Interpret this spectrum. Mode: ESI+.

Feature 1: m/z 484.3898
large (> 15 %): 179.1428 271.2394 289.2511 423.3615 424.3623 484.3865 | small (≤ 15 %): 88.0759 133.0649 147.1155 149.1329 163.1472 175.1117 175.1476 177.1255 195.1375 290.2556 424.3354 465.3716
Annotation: Tentative composition C32H51O3+. What was isolated is the M+1 isotope of that ion. (p = 0.76). Eluted at 14.7 min.

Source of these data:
Source: Euphorbia hyssopifolia
Mass spectrometer: Maxis II q-TOF
Preparation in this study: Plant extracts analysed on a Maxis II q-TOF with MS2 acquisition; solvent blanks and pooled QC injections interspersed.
Material: stem
Study: Various plant parts
